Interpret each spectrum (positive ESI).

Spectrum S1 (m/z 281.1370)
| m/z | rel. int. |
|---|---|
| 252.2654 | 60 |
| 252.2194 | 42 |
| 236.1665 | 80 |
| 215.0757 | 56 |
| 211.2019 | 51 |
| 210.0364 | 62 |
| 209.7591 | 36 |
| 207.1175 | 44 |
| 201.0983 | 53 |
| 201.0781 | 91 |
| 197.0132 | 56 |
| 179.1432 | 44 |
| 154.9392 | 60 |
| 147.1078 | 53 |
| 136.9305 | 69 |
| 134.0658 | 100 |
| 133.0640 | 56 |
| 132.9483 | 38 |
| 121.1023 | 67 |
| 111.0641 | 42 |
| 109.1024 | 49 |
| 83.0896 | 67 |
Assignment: Tentative composition C15H21O5+. This scan alone may not settle the call. Much of the strong signal is not assigned to this ion. It comes off at 5.5 min.

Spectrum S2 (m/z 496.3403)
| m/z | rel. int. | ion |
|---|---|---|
| 496.3416 | 45 | precursor |
| 494.3630 | 13 |  |
| 494.3234 | 3 |  |
| 476.2240 | 3 |  |
| 441.4044 | 3 |  |
| 438.3091 | 4 |  |
| 438.2043 | 5 |  |
| 437.2385 | 4 |  |
| 426.9939 | 3 |  |
| 393.2430 | 3 |  |
| 357.2998 | 4 | C21H41O4+ |
| 353.3045 | 3 |  |
| 340.3560 | 7 | C22H46NO+ |
| 326.7066 | 3 |  |
| 323.3587 | 8 |  |
| 322.3496 | 6 | C22H44N+ |
| 320.6564 | 3 |  |
| 313.2737 | 6 | C19H37O3+ |
| 309.0230 | 3 |  |
| 303.0107 | 3 |  |
| 263.9734 | 3 |  |
| 259.1083 | 4 |  |
| 258.1010 | 4 |  |
| 254.2401 | 4 |  |
| 240.1055 | 3 |  |
| 235.0086 | 4 |  |
| 212.9547 | 3 |  |
| 208.9814 | 3 |  |
| 194.9582 | 3 |  |
| 185.0755 | 8 |  |
| 184.0721 | 100 | C5H15NO4P+ |
| 154.9915 | 3 |  |
| 125.0001 | 7 | C2H6O4P+ |
| 104.1089 | 9 |  |
| 86.0972 | 5 | C5H12N+ |
| 81.0745 | 3 |  |
Assignment: Tentative composition C24H51NO7P+. Likely class: Glycerophospholipids. It comes off at 5.9 min.

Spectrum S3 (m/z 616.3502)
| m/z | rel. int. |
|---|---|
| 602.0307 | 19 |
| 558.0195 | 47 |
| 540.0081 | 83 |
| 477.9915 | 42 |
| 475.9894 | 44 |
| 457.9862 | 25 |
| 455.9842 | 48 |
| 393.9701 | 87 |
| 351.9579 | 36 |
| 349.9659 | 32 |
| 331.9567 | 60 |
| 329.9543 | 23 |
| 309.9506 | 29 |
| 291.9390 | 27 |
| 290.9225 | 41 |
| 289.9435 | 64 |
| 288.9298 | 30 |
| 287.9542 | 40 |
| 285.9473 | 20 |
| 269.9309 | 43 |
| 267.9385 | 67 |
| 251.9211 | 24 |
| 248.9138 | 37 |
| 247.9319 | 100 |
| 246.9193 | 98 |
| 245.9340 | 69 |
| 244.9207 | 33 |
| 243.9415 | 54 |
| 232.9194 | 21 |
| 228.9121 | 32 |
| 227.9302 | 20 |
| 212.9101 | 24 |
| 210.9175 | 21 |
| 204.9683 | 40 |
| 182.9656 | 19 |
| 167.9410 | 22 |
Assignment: Tentative composition C27H55NO12P+. This scan alone may not settle the call. Much of the strong signal is not assigned to this ion. It comes off at 5.6 min.

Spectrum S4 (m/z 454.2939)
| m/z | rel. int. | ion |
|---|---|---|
| 452.3062 | 5 |  |
| 452.2836 | 5 |  |
| 439.0209 | 4 |  |
| 437.1578 | 4 |  |
| 431.5109 | 6 |  |
| 429.1718 | 4 |  |
| 427.1075 | 4 |  |
| 425.3271 | 5 |  |
| 416.2454 | 6 |  |
| 411.0298 | 5 |  |
| 399.7333 | 5 |  |
| 386.4450 | 4 |  |
| 372.1188 | 5 |  |
| 371.1826 | 5 |  |
| 342.1987 | 4 |  |
| 339.2345 | 4 |  |
| 317.0556 | 4 |  |
| 315.2799 | 7 |  |
| 314.2724 | 23 |  |
| 313.2723 | 100 | C19H37O3+ |
| 267.1350 | 4 |  |
| 263.9906 | 5 |  |
| 257.2451 | 6 | C16H33O2+ |
| 239.2350 | 4 | C16H31O+ |
| 224.9115 | 4 |  |
| 218.0305 | 4 |  |
| 203.0908 | 5 |  |
| 194.9584 | 4 |  |
| 186.0813 | 5 |  |
| 184.0706 | 4 |  |
| 179.1790 | 4 |  |
| 165.1294 | 4 |  |
| 146.0227 | 4 |  |
| 140.0695 | 9 | C7H10NO2+ |
| 123.0074 | 4 |  |
| 83.0901 | 4 |  |
Assignment: Tentative composition C21H45NO7P+. Likely class: Glycerophospholipids. It comes off at 5.7 min.

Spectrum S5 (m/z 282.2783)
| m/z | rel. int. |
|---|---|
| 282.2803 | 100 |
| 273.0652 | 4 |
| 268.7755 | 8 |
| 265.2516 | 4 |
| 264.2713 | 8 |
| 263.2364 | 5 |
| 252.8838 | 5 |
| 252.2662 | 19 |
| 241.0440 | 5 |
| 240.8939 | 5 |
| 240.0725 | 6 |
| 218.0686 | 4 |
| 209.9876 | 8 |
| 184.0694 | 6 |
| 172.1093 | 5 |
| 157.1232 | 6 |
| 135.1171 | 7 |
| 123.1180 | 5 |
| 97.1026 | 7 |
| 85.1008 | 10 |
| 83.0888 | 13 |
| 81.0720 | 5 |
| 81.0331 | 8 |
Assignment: Losses from the precursor: NH3 to 265.2516. By mass alone: 123.1180 C9H15+, 97.1026 C7H13+, 85.1008 C6H13+. Formula: undetermined. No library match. It comes off at 5.4 min.

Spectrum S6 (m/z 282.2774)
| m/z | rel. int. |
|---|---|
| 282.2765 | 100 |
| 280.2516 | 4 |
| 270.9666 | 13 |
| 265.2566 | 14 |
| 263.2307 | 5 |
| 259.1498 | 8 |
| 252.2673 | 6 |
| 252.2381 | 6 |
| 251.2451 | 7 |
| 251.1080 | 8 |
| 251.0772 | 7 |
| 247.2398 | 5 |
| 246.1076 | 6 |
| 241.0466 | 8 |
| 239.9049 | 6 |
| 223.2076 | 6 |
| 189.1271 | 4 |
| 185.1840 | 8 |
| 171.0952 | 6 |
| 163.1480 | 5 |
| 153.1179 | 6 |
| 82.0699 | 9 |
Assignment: The ion is C18H36NO+. This scan alone may not settle the call. It comes off at 5.4 min.

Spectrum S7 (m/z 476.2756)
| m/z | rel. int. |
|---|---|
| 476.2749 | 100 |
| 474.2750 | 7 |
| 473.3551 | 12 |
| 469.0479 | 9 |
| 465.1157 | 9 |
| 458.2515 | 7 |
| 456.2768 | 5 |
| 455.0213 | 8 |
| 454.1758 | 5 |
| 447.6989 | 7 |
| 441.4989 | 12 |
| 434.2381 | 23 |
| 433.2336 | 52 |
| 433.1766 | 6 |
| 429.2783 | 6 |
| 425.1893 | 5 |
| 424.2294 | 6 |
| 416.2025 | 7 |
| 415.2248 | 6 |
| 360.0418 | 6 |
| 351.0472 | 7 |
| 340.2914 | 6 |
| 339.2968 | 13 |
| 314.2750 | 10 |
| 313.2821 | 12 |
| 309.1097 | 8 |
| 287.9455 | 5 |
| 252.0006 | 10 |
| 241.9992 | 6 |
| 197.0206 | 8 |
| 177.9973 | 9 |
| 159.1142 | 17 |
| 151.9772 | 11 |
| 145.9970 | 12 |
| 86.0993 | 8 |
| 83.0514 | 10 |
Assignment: The ion is C21H44NNaO7P+. This scan alone may not settle the call. It comes off at 5.9 min.

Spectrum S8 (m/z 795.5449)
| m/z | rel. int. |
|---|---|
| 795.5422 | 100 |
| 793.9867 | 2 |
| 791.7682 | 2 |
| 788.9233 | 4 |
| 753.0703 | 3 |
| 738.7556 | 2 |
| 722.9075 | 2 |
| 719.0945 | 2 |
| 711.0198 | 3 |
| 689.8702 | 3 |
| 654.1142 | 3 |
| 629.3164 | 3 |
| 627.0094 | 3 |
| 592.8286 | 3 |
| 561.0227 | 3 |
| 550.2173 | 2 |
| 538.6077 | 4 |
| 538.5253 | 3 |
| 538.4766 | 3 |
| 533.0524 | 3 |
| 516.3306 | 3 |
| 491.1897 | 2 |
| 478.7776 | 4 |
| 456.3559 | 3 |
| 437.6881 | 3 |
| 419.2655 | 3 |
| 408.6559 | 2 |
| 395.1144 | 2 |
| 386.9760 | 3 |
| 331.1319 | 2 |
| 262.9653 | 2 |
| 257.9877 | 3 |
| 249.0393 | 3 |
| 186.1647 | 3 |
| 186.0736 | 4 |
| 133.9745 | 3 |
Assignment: Tentative composition C39H80NaO14+. This ion alone may not settle the call. It comes off at 5.7 min.

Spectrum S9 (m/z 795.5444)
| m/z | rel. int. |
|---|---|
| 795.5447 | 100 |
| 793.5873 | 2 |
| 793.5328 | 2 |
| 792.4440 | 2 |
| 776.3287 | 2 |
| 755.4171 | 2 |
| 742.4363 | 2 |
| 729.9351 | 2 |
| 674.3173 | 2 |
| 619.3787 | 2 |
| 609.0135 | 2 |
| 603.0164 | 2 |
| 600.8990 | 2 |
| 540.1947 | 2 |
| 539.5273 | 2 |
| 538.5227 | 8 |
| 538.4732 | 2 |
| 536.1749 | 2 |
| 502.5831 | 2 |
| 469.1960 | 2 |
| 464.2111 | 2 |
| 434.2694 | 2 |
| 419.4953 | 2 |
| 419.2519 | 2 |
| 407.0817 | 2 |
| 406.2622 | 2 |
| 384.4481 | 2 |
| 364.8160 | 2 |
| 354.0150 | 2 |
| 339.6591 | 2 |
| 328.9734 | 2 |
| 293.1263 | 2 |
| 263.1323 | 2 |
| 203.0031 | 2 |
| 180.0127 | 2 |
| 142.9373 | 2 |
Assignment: Tentative composition C39H80NaO14+. This ion alone may not settle the call. It comes off at 5.7 min.

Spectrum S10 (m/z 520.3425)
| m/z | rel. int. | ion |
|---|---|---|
| 520.3385 | 100 | precursor |
| 518.3240 | 4 |  |
| 490.9481 | 4 |  |
| 475.2312 | 5 |  |
| 443.2552 | 5 | C23H40O6P+ loss of C3H11NO |
| 435.0005 | 3 |  |
| 420.9273 | 3 |  |
| 387.1846 | 4 |  |
| 372.3505 | 3 |  |
| 366.3809 | 4 |  |
| 366.1324 | 5 |  |
| 364.0107 | 3 |  |
| 348.3545 | 5 |  |
| 341.3088 | 4 |  |
| 341.1093 | 3 |  |
| 323.8644 | 3 |  |
| 303.1362 | 5 | C14H24O5P+ |
| 302.0300 | 4 |  |
| 258.1063 | 7 |  |
| 254.2784 | 3 |  |
| 215.1034 | 3 | C7H20O5P+ |
| 185.0706 | 5 |  |
| 184.0734 | 67 | C5H15NO4P+ |
| 183.9595 | 3 |  |
| 176.9942 | 3 | C5H6O5P+ |
| 172.1053 | 4 |  |
| 166.0484 | 4 | C8H8NO3+ |
| 164.0461 | 3 | C5H11NO3P+ |
| 142.0286 | 5 |  |
| 140.0677 | 4 |  |
| 137.1024 | 5 |  |
| 132.9428 | 5 |  |
| 104.1068 | 19 | C5H14NO+ |
| 104.0919 | 3 |  |
| 99.9876 | 8 |  |
| 86.0982 | 5 | C5H12N+ |
Assignment: A weak lead: LPC 18:2, C26H50NO7P, [M+H]+. It comes off at 5.8 min.

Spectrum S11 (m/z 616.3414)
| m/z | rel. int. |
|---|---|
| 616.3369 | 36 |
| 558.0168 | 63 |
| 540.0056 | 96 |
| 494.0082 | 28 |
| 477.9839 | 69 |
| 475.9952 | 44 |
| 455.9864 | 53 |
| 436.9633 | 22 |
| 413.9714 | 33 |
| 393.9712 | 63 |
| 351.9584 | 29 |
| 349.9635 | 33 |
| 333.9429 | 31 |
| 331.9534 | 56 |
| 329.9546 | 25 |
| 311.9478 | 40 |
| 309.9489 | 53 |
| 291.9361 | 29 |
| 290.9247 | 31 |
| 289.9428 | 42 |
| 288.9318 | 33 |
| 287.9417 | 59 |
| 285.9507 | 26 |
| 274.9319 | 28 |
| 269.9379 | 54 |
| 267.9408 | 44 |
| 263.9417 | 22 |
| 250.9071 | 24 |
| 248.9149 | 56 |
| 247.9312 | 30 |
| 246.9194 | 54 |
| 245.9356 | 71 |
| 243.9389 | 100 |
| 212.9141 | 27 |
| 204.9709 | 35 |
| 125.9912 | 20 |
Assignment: Tentative composition C27H55NO12P+. This scan alone may not settle the call. Much of the strong signal is not assigned to this ion. It comes off at 5.5 min.

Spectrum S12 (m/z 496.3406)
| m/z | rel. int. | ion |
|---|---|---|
| 496.3392 | 51 | precursor |
| 494.3570 | 7 |  |
| 478.3178 | 2 |  |
| 322.3495 | 3 |  |
| 313.2720 | 4 | C19H37O3+ |
| 185.0770 | 7 |  |
| 184.0725 | 100 | C5H15NO4P+ |
| 124.9969 | 4 |  |
| 86.1018 | 2 |  |
Assignment: The ion is C24H51NO7P+. This scan alone may not settle the call. It comes off at 5.9 min.

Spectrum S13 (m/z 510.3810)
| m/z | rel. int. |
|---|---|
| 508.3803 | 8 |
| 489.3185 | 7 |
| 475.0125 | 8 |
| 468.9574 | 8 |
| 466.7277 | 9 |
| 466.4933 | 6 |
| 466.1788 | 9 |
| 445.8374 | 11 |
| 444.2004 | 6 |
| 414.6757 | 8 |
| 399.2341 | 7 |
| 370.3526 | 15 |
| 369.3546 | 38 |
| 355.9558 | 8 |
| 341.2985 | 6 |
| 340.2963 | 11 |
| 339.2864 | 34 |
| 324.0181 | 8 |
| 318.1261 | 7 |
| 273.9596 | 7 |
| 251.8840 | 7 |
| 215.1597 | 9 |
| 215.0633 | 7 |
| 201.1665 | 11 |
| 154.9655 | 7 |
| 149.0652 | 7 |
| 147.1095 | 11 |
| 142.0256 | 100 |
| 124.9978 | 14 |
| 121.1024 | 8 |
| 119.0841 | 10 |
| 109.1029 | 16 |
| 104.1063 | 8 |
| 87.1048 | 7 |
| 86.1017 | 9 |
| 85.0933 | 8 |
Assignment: By mass alone: 121.1024 C9H13+, 109.1029 C8H13+, 104.1063 C5H14NO+. Formula: undetermined. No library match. It comes off at 5.6 min.

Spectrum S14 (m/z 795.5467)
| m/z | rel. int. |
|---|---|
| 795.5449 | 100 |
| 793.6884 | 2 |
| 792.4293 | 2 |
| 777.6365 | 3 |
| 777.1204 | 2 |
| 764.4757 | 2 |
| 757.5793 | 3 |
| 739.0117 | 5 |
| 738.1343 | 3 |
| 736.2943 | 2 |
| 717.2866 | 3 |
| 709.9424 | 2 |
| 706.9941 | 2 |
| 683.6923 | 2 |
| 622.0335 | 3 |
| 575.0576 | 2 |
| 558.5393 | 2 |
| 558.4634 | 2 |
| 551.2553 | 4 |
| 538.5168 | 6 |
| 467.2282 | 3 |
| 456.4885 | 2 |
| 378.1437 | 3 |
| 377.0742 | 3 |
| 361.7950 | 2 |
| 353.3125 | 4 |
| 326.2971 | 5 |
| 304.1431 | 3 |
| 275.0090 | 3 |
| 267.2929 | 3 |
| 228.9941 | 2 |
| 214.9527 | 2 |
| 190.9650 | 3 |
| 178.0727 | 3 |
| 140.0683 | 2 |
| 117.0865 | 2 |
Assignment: Tentative composition C39H80NaO14+. This ion alone may not settle the call. It comes off at 5.7 min.

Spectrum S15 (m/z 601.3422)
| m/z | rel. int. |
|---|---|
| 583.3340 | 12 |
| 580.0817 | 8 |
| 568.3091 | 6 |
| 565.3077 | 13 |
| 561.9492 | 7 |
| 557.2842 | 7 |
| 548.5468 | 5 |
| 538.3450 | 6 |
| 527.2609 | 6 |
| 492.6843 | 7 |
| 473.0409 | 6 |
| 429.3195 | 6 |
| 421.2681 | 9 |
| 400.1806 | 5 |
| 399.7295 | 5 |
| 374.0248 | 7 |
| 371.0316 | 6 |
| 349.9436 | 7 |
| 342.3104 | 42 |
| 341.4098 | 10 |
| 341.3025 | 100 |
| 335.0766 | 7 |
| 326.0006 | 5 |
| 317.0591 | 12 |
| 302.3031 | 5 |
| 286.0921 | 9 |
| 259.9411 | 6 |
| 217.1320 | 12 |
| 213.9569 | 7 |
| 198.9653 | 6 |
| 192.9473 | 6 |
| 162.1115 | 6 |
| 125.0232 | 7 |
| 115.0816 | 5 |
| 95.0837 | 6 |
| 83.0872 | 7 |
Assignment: Losses from the precursor: H2O to 583.3340. By mass alone: 83.0872 C6H11+. Tentative formulas, best first: C28H49N4O10+ (score 0.14, explains 67%). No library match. It comes off at 5.6 min.

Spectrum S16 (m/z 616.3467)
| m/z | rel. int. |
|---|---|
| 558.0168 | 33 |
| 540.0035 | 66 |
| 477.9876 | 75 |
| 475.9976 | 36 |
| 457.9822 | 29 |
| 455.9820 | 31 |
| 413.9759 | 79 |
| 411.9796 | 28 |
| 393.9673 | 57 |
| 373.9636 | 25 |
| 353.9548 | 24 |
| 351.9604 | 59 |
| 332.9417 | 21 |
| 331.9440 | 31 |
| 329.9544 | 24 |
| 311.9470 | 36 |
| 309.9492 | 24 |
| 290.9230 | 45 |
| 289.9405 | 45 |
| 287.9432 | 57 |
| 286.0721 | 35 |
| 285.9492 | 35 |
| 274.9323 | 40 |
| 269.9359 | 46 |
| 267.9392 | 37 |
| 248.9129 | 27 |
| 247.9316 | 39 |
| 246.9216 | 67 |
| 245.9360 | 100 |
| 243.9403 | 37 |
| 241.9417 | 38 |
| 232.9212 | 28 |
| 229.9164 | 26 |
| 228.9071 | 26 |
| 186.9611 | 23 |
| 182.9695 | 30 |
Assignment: Tentative composition C27H55NO12P+. This scan alone may not settle the call. Much of the strong signal is not assigned to this ion. It comes off at 5.5 min.

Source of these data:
Species: Homo sapiens
MS platform: impact
This injection: extract: ethanol-water (9:1); time: day 18; clinical group: healthy; material: feces; method: C18 reverse phase, ESI positive, Maxis Impact HD
Project: Malawi Legume Study
